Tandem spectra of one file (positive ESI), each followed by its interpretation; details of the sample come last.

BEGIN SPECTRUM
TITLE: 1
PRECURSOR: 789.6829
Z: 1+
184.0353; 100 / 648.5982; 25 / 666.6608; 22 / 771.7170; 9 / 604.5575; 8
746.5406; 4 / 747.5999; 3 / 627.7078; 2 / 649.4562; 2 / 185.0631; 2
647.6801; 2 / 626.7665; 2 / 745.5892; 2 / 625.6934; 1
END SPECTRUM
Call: Best ion formula, uncertain: C45H94N2O6P+. This ion alone may not settle the call. It comes off at 1429 s.

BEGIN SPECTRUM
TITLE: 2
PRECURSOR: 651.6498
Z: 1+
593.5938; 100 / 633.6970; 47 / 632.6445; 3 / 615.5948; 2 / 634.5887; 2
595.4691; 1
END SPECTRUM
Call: Likely inorganic or metal-containing ion. (p = 0.65). It comes off at 1431 s.

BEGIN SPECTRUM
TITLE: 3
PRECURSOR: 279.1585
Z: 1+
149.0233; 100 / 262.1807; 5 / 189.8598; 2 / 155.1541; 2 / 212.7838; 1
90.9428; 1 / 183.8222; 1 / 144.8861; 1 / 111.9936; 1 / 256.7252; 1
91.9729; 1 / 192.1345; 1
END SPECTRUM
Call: Likely formula C16H22O4 ([M+H]+, ion C16H23O4+). Class: Benzene and substituted derivatives. (p = 0.85). It comes off at 1432 s.
Candidates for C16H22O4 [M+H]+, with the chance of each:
  Diisobutyl phthalate, CC(C)COC(=O)c1ccccc1C(=O)OCC(C)C (0.11)
  Dibutyl phthalate, CCCCOC(=O)c1ccccc1C(=O)OCCCC (0.10)
  Octyl hydrogen phthalate, CCCCCCCCOC(=O)c1ccccc1C(=O)O (0.08)
  MEHP, CCCCC(CC)COC(=O)c1ccccc1C(=O)O (0.07)
  none of these (0.64)

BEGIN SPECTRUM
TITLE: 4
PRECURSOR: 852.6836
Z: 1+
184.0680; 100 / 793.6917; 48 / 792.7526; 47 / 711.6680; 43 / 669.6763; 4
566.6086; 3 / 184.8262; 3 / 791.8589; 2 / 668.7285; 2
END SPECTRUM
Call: Mass differences fit C2H8NO4P to 711.6680. Best ion formula, uncertain: C50H95NO7P+. It comes off at 1433 s.

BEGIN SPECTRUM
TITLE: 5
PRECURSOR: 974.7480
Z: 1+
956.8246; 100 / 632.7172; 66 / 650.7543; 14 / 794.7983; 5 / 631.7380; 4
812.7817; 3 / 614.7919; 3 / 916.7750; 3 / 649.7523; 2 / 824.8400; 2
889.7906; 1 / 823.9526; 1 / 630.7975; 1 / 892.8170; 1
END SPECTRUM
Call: Best ion formula, uncertain: C54H104NO13+. A better scan would help confirm this. Much of the strong signal is not assigned to this ion. It comes off at 1434 s.

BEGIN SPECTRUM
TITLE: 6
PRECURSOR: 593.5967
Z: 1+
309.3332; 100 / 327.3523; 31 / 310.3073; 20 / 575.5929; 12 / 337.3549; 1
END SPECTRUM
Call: Ion formula C38H77N2O2+; adduct and structure open. Much of the strong signal is not assigned to this ion. It comes off at 1435 s.

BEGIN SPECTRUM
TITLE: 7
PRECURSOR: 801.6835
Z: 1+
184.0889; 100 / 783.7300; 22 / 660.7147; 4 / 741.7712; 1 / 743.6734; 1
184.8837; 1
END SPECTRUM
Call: Tentatively the lipid SM 41:1;O2 (C46H93N2O6P, [M+H]+). (p = 0.53). It comes off at 1437 s.

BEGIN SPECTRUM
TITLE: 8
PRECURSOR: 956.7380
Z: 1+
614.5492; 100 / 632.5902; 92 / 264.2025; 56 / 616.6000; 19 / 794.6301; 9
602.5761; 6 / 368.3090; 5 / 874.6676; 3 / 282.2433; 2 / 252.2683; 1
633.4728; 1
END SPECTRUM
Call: Ion formula C54H102NO12+; adduct and structure open. A better scan would help confirm this. It comes off at 1438 s.

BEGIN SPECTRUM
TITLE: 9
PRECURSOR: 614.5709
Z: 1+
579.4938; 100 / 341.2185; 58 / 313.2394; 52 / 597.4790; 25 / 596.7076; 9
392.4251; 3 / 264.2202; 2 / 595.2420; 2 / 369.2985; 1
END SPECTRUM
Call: Best ion formula, uncertain: C37H76NO5+. A better scan would help confirm this. Much of the strong signal is not assigned to this ion. It comes off at 1448 s.

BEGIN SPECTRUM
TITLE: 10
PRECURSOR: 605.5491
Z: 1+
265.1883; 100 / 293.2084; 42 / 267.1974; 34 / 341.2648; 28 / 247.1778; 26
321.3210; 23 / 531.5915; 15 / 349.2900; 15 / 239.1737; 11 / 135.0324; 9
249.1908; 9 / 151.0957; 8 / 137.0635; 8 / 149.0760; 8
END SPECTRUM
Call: Ion formula C39H73O4+; adduct and structure open. A better scan would help confirm this. It comes off at 1448 s.

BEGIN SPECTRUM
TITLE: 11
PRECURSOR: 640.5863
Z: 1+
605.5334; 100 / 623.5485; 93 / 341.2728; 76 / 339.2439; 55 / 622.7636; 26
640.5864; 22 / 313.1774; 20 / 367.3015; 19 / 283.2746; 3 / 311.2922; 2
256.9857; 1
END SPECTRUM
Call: Best ion formula, uncertain: C39H78NO5+. It comes off at 1450 s.

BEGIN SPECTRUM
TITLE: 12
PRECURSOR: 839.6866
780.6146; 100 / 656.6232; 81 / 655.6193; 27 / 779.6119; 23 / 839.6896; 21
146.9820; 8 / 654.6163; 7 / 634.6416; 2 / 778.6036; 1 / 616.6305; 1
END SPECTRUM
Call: Mass differences fit C3H9N to 780.6146. Best ion formula, uncertain: C47H95N2NaO6P+. What was isolated is the M+2 isotope of that ion. It comes off at 1450 s.

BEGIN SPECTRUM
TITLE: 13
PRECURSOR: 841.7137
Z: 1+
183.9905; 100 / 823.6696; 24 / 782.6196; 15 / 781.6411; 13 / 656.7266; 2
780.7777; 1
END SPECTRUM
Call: Best ion formula, uncertain: C49H98N2O6P+. A better scan would help confirm this. It comes off at 1453 s.

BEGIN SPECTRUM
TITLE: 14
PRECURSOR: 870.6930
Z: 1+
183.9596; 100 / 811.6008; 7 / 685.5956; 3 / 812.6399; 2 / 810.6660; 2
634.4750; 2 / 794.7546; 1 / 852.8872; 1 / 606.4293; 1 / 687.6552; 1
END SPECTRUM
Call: Best ion formula, uncertain: C50H97NO8P+. A better scan would help confirm this. Much of the strong signal is not assigned to this ion. It comes off at 1453 s.

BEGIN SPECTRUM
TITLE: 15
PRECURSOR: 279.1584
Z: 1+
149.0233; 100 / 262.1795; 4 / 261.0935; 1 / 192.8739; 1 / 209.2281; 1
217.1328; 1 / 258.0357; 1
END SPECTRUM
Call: Likely formula C16H22O4 ([M+H]+, ion C16H23O4+). Class: Benzene and substituted derivatives. (p = 0.88). It comes off at 1456 s.
Candidates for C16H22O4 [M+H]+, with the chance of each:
  Dibutyl phthalate, CCCCOC(=O)c1ccccc1C(=O)OCCCC (0.29)
  Diisobutyl phthalate, CC(C)COC(=O)c1ccccc1C(=O)OCC(C)C (0.08)
  Octyl hydrogen phthalate, CCCCCCCCOC(=O)c1ccccc1C(=O)O (0.06)
  none of these (0.57)

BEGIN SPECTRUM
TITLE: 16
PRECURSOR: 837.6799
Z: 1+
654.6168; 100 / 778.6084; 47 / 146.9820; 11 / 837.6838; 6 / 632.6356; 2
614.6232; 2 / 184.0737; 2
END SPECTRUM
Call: Mass differences fit C3H9N to 778.6084. Likely the lipid SM 42:1;O2 (C47H95N2O6P, [M+Na]+). (p = 0.83). It comes off at 1457 s.

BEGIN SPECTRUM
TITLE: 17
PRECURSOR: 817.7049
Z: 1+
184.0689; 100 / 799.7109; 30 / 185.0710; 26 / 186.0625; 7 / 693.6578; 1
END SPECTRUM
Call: Best ion formula, uncertain: C47H96N2O6P+. What was isolated is the M+2 isotope of that ion. It comes off at 1458 s.

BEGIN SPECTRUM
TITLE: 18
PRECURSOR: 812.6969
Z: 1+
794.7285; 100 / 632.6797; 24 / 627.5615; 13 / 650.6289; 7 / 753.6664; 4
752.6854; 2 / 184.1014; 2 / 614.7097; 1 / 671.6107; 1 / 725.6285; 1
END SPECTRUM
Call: Best ion formula, uncertain: C48H94NO8+. Much of the strong signal is not assigned to this ion. It comes off at 1462 s.

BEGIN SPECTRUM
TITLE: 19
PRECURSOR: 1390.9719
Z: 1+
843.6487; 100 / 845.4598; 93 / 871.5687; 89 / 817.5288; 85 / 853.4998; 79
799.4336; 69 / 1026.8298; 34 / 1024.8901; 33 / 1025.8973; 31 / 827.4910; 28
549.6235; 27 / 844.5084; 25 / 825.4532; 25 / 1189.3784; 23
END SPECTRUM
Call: Best ion formula, uncertain: C75H142NO17P2+. This ion alone may not settle the call. It comes off at 1466 s.

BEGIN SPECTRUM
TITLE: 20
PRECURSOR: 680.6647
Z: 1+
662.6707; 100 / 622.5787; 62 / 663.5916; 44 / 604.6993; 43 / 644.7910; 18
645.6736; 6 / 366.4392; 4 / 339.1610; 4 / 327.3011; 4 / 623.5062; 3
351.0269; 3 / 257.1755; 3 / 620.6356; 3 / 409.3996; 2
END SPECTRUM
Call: Likely inorganic or metal-containing ion. (p = 0.65). It comes off at 1467 s.

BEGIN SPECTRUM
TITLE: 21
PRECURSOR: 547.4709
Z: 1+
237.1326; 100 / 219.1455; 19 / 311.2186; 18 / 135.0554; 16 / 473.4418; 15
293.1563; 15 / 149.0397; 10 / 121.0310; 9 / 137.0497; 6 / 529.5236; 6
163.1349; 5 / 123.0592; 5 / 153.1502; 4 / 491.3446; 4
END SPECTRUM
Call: Ion formula C35H63O4+; adduct and structure open. A better scan would help confirm this. Much of the strong signal is not assigned to this ion. It comes off at 1467 s.

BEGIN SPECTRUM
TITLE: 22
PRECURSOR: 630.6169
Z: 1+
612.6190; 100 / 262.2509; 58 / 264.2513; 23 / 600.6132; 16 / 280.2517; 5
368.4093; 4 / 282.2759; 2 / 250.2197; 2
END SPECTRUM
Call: Ion formula C42H80NO2+; adduct and structure open. A better scan would help confirm this. Much of the strong signal is not assigned to this ion. It comes off at 1469 s.

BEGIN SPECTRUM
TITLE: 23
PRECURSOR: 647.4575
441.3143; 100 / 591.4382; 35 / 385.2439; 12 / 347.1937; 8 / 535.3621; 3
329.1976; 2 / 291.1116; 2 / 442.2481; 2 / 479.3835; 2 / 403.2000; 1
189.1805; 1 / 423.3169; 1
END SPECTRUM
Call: Ion formula C42H64O3P+; adduct and structure open. A better scan would help confirm this. It comes off at 1471 s.

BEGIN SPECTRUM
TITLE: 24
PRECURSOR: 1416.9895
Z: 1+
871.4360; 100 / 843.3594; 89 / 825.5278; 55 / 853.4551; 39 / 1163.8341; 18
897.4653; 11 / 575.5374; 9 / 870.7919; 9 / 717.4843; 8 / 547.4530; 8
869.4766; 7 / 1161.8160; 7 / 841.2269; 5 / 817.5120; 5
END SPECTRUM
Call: Best ion formula, uncertain: C77H144NO17P2+. A better scan would help confirm this. Much of the strong signal is not assigned to this ion. It comes off at 1472 s.

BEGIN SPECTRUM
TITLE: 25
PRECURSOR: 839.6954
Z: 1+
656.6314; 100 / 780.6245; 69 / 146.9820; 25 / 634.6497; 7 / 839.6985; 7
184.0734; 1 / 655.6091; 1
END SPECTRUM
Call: Mass differences fit C3H9N to 780.6245. Likely formula C47H97N2O6P ([M+Na]+, ion C47H97N2NaO6P+). Class: Sphingolipids. (p = 0.76). It comes off at 1472 s.

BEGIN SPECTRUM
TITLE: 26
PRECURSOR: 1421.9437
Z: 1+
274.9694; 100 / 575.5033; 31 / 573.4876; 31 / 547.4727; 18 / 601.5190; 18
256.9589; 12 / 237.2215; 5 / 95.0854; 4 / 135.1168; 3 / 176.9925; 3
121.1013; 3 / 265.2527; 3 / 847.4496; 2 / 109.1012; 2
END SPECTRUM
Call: Tentatively the lipid CL 68:5 (C77H140O17P2, [M+Na]+). This ion alone may not settle the call. (p = 0.61). It comes off at 1472 s.

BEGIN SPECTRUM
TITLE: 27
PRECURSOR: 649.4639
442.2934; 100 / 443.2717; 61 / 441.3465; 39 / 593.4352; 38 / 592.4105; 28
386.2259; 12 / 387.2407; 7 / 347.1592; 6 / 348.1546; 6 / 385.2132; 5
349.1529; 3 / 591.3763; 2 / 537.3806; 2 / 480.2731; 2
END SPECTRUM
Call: Best ion formula, uncertain: C42H64O3P+. What was isolated is the M+2 isotope of that ion. It comes off at 1474 s.

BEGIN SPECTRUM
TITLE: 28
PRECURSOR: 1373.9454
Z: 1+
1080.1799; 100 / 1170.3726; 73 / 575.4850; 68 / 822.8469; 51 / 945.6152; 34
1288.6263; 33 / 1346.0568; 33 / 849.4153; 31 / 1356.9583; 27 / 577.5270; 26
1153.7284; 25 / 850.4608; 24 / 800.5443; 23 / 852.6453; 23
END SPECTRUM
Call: Best ion formula, uncertain: C75H139O17P2+. This ion alone may not settle the call. Much of the strong signal is not assigned to this ion. It comes off at 1475 s.

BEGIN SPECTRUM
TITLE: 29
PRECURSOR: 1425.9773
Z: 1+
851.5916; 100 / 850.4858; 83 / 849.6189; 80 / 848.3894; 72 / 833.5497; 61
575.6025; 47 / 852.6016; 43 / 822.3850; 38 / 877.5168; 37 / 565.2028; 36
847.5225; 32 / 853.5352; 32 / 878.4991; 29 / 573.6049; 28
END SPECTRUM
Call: Best ion formula, uncertain: C77H144NaO17P2+. A better scan would help confirm this. Much of the strong signal is not assigned to this ion. It comes off at 1477 s.

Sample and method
Sample origin: Homo sapiens
Instrument: LTQ Orbitrap Velos
Treatment: mock infection
Time: 24 h post infection
Strain: Huh7 cell line
Material: cultured cells (lipid extract)
Method: positive ion mode lipidomics, LC-MS/MS
Title: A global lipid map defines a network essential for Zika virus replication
Tags: lipidomics, Zika virus
MassIVE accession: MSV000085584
